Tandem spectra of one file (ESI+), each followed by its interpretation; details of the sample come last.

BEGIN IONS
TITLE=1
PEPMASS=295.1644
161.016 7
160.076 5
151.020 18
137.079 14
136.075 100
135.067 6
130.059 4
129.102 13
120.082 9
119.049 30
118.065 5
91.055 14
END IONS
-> Likely H-Tyr-Ile-OH, CCC(C)C(NC(=O)C(N)Cc1ccc(O)cc1)C(=O)O or a close isomer (C15H22N2O4, [M+H]+). Class: Carboxylic acids and derivatives. Eluted at 139 s.
Ranked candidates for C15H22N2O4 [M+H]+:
H-Tyr-Ile-OH, CCC(C)C(NC(=O)C(N)Cc1ccc(O)cc1)C(=O)O 0.34
H-Tyr-Leu-OH, CC(C)CC(NC(=O)C(N)Cc1ccc(O)cc1)C(=O)O 0.19
H-Leu-Tyr-OH, CC(C)CC(N)C(=O)NC(Cc1ccc(O)cc1)C(=O)O 0.04
not listed 0.43
Annotated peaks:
m/z 91.055 C7H7+
m/z 118.065 C8H8N+ (C7H15NO4 lost)
m/z 119.049 C8H7O+ (C7H16N2O3 lost)
m/z 136.075 C8H10NO+ (C7H13NO3 lost)
m/z 160.076 C10H10NO+ (C5H13NO3 lost)

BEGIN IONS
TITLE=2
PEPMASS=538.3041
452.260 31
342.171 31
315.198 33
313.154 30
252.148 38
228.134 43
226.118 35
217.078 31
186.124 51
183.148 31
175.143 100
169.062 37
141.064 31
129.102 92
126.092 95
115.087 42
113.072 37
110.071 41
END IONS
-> By mass alone: 126.092 C7H12NO+, 115.087 C5H11N2O+. Eluted at 142 s.

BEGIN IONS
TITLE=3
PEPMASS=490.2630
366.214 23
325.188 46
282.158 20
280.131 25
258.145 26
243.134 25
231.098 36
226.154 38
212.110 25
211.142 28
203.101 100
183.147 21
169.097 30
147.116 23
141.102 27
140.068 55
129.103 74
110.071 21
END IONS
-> By mass alone: 147.116 C11H15+. Eluted at 145 s.

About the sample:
Sample origin: Homo sapiens
MS platform: maXis
Preparation in this study: C18 reversed-phase LC-MS/MS, positive polarity, maXis instrument.
Material: stool
Method: C18 LC-MS/MS, positive mode, maXis
Clinical group: inflammatory bowel disease
Dataset: IBD Biobank Stool Samples - C18-LC-MS/MS Positive Polarity
Tags: Human, IBD, Stool
Repository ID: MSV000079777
